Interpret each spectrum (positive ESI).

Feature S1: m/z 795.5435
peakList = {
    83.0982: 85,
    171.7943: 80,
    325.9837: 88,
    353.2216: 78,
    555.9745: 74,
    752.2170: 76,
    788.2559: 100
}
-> Ion formula C39H80NaO14+; adduct and structure open. This ion alone may not settle the call. Eluted at 18.2 min.

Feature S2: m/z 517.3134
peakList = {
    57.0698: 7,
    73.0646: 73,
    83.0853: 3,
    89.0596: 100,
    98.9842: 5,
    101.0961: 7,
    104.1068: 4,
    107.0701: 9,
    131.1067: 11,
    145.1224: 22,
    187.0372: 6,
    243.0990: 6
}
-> Ion formula probably C23H50O10P+. Eluted at 18.1 min.
Fragment ions: m/z 57.0698 C4H9+ | m/z 73.0646 C4H9O+ | m/z 89.0596 C4H9O2+ | m/z 98.9842 H4O4P+ | m/z 101.0961 C6H13O+ | m/z 107.0701 C4H11O3+ | m/z 131.1067 C7H15O2+ | m/z 145.1224 C8H17O2+ | m/z 187.0372 C4H12O6P+ | m/z 243.0990 C8H20O6P+

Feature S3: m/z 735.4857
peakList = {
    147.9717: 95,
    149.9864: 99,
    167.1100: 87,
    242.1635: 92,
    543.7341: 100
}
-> Ion formula probably C36H72NaO13+. This ion alone may not settle the call. Eluted at 18.0 min.

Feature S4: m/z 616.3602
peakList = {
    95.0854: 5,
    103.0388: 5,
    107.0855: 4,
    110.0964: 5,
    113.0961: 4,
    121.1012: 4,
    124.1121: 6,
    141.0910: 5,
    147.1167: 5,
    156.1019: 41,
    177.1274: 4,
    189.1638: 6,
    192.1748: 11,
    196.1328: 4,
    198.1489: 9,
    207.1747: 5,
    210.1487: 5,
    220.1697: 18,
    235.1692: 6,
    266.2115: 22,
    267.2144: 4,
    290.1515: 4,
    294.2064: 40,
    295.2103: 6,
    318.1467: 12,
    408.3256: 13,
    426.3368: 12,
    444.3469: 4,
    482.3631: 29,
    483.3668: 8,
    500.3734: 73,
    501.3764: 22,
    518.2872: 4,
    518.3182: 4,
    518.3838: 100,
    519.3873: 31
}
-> Mass differences fit H3PO4 to 518.3838. Low-mass fragments fit 156.1019 C8H14NO2+, 141.0910 C8H13O2+, 124.1121 C8H14N+, 103.0388 C4H7O3+, 95.0854 C7H11+. Eluted at 17.8 min.

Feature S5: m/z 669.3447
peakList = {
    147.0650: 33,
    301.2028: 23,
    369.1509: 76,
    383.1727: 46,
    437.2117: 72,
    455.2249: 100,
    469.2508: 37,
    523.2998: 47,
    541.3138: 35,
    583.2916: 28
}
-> Ion formula probably C32H54NaO13+. A better scan would help confirm this. Eluted at 17.7 min.

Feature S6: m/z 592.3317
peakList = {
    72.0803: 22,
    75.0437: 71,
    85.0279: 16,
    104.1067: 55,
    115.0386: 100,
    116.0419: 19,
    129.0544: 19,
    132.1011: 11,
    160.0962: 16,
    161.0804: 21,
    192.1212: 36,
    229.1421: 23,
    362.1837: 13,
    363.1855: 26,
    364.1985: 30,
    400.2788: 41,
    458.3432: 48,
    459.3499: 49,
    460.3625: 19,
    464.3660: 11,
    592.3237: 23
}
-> Ion formula C28H50NO12+; adduct and structure open. Likely class: Carboxylic acids and derivatives. A better scan would help confirm this. Eluted at 17.7 min.
Fragment ions: m/z 75.0437 C3H7O2+ | m/z 85.0279 C4H5O2+ | m/z 115.0386 C5H7O3+ | m/z 129.0544 C6H9O3+ | m/z 160.0962 C7H14NO3+ | m/z 161.0804 C7H13O4+ | m/z 460.3625 C25H50NO6+

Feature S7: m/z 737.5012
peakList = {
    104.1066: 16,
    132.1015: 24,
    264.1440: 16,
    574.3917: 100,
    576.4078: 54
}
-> Ion formula C36H74NaO13+; adduct and structure open. This ion alone may not settle the call. Eluted at 17.8 min.

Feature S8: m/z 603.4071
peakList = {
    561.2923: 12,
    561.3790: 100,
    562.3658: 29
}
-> Ion formula C30H60NaO10+; adduct and structure open. This ion alone may not settle the call. Eluted at 18.6 min.

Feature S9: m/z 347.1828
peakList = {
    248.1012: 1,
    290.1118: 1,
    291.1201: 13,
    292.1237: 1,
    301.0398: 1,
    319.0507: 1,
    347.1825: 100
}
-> Ion formula probably C18H28NaO5+. Eluted at 17.9 min.
Fragment ions: m/z 291.1201 C14H20NaO5+ | m/z 347.1825 C18H28NaO5+ precursor

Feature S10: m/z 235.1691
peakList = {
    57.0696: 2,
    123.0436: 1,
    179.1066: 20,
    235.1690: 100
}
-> Likely 3,5-Ditert-butyl-4-hydroxybenzaldehyde, CC(C)(C)c1cc(C=O)cc(C(C)(C)C)c1O (C15H22O2, [M+H]+). Eluted at 18.7 min.
Ranked candidates for C15H22O2 [M+H]+: 3,5-Ditert-butyl-4-hydroxybenzaldehyde, CC(C)(C)c1cc(C=O)cc(C(C)(C)C)c1O (0.88) | 3,5-Di-tert-butylsalicylaldehyde, CC(C)(C)c1cc(C=O)c(O)c(C(C)(C)C)c1 (0.06) | something else (0.06)
Fragment ions: m/z 57.0696 C4H9+ (*C(C)(C)C) | m/z 179.1066 C11H15O2+ (*c1cc(C=O)cc(C(C)(C)C)c1O) | m/z 235.1690 C15H23O2+ precursor

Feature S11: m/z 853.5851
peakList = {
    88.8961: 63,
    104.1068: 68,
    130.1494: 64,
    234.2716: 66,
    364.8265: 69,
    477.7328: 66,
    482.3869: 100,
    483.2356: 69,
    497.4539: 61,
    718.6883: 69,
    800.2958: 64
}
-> Ion formula probably C42H86NaO15+. This ion alone may not settle the call. Eluted at 18.9 min.

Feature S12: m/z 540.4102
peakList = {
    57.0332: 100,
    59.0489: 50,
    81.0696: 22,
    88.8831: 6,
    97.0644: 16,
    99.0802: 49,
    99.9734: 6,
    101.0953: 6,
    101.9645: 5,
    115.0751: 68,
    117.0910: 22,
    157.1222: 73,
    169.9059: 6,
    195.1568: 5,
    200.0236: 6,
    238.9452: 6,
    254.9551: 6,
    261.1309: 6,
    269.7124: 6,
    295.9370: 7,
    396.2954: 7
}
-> Likely formula C27H54O9 ([M+NH4]+, ion C27H58NO9+). Likely class: Organooxygen compounds. Eluted at 17.8 min.
Ranked candidates for C27H54O9 [M+NH4]+: C=CCOCC(C)OCC(C)OCC(C)OCC(C)OCC(C)OCC(C)OCC(C)OCC(C)O (in silico) (0.19) | C=CCOC(C)COC(C)COC(C)COC(C)COC(C)COC(C)COC(C)COC(C)CO (in silico) (0.03) | something else (0.78)
Fragment ions: m/z 57.0332 C3H5O+ | m/z 59.0489 C3H7O+ | m/z 81.0696 C6H9+ | m/z 97.0644 C6H9O+ | m/z 99.0802 C6H11O+ | m/z 101.0953 C6H13O+ | m/z 115.0751 C6H11O2+ | m/z 117.0910 C6H13O2+ | m/z 157.1222 C9H17O2+ | m/z 396.2954 C19H42NO7+

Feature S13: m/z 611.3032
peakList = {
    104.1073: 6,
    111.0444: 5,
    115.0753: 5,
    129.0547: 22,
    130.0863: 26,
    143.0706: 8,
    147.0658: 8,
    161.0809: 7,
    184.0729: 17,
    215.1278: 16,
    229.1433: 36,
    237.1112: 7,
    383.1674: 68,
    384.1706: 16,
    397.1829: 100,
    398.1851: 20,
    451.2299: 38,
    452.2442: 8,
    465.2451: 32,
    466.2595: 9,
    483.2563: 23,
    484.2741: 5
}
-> Likely formula C29H48O12 ([M+Na]+, ion C29H48NaO12+). Eluted at 18.3 min.
Fragment ions: m/z 111.0444 C6H7O2+ | m/z 115.0753 C6H11O2+ | m/z 129.0547 C6H9O3+ | m/z 143.0706 C7H11O3+ | m/z 147.0658 C6H11O4+ | m/z 161.0809 C7H13O4+ | m/z 184.0729 C9H12O4+• | m/z 215.1278 C11H19O4+ | m/z 229.1433 C12H21O4+ | m/z 237.1112 C13H17O4+ | m/z 383.1674 C17H28NaO8+ | m/z 397.1829 C18H30NaO8+ | m/z 451.2299 C22H36NaO8+ | m/z 465.2451 C23H38NaO8+ | m/z 483.2563 C23H40NaO9+

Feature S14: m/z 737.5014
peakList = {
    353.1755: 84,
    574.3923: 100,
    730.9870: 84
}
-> Ion formula C36H74NaO13+; adduct and structure open. This ion alone may not settle the call. Eluted at 17.7 min.

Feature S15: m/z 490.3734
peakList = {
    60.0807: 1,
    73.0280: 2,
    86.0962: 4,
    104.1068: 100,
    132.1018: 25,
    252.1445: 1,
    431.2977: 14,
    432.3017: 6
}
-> Likely LDGCC 16:0, CCCCCCCCCCCCCCCC(=O)OCC(O)COC(OCC[N+](C)(C)C)C(=O)[O-] or a close isomer (C26H51NO7, [M+H]+). Eluted at 17.8 min.
Ranked candidates for C26H51NO7 [M+H]+: LDGCC 16:0, CCCCCCCCCCCCCCCC(=O)OCC(O)COC(OCC[N+](C)(C)C)C(=O)[O-] (0.83) | something else (0.17)
Fragment ions: m/z 104.1068 C5H14NO+ | m/z 132.1018 C6H14NO2+

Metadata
Source given for the study: environmental samples
Instrument: Q Exactive
Preparation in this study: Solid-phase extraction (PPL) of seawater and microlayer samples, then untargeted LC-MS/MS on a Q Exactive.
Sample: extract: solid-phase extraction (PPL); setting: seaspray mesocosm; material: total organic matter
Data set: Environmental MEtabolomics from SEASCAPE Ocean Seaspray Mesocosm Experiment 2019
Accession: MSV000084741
